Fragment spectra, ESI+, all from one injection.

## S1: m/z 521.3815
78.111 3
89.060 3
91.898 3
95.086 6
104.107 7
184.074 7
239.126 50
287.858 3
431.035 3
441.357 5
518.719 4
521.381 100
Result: Best ion formula, uncertain: C29H54NaO6+. Observed at 504 s.
Structure candidates for C29H54O6 [M+Na]+, most likely first: CCCCCCCCC=CCCCCCCCC(=O)OC(CCCC(O)CC(C)O)CC(=O)OC (in silico) (0.11); other (0.89)
Fragment ions: 95.086 C7H11+; 184.074 C9H12O4+•; 239.126 C11H20NaO4+; 521.381 precursor

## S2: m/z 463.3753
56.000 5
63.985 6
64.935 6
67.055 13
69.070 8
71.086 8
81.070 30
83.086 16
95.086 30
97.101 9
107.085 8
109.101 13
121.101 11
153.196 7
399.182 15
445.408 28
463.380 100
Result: Fragments with one fitting formula: 121.101 C9H13+, 109.101 C8H13+, 97.101 C7H13+, 95.086 C7H11+, 83.086 C6H11+, 81.070 C6H9+, 71.086 C5H11+, 69.070 C5H9+, 67.055 C5H7+. Formula: undetermined. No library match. Observed at 508 s.

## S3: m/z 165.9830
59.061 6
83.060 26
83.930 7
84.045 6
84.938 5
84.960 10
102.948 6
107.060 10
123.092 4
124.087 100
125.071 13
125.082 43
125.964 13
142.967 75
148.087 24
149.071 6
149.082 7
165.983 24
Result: Formula: undetermined. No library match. Observed at 510 s.

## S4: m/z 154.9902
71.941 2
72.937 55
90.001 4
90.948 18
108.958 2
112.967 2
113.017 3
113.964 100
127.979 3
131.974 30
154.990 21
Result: Reads as inorganic or metal-containing ion. Observed at 510 s.

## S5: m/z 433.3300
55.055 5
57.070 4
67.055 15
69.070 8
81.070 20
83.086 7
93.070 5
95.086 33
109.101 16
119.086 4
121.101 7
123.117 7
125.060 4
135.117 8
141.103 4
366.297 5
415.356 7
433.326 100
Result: Candidate ion formulas, none certain: C27H45O4+ 0.51. Under C27H45O4+: fragment formulas: 135.117 C10H15+, 125.060 C7H9O2+, 123.117 C9H15+, 121.101 C9H13+, 119.086 C9H11+, 109.101 C8H13+, 95.086 C7H11+, 93.070 C7H9+, 83.086 C6H11+, 81.070 C6H9+, 69.070 C5H9+, 67.055 C5H7+, 57.070 C4H9+, 55.055 C4H7+. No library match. Observed at 512 s.

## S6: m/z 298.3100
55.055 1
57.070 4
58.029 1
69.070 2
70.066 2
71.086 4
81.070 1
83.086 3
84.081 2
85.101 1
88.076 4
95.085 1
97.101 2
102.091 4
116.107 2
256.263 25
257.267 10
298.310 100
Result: Ion C19H40NO+, likely [M+H]+ of C19H39NO; structure open. Observed at 514 s.
Fragment ions: 55.055 C4H7+; 57.070 C4H9+; 69.070 C5H9+; 70.066 C4H8N+; 71.086 C5H11+; 83.086 C6H11+; 84.081 C5H10N+; 88.076 C4H10NO+; 95.085 C7H11+; 97.101 C7H13+; 102.091 C5H12NO+; 116.107 C6H14NO+; 256.263 C16H34NO+ loss of C3H6; 298.310 precursor

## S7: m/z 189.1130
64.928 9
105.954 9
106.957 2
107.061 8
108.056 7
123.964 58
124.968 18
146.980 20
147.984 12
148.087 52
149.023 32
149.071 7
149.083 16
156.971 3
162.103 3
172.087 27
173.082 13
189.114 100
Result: Composition C10H13N4+; not identified further. May be an in-source fragment. Observed at 517 s.

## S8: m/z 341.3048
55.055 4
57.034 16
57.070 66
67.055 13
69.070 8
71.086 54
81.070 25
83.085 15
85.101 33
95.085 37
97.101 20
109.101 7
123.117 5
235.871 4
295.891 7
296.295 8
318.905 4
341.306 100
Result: A weak lead: MG 18:0, C21H42O4, [M+H-H2O]+. Observed at 518 s.
Fragment ions: 55.055 C4H7+; 57.034 C3H5O+; 57.070 C4H9+; 67.055 C5H7+; 69.070 C5H9+; 71.086 C5H11+; 81.070 C6H9+; 83.085 C6H11+; 85.101 C6H13+; 95.085 C7H11+; 97.101 C7H13+; 109.101 C8H13+; 123.117 C9H15+; 341.306 precursor

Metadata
Source: Mus musculus
Acquired on: Q Exactive
Study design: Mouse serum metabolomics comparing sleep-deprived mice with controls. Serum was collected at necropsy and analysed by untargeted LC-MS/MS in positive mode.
Sample metadata: material: serum; extract: methanol-water (4:1); strain: C57BL/6N; method: C18 reverse phase, positive mode, Q Exactive; treatment: control (no sleep deprivation); health: healthy
Title: ONR Primary - plasma
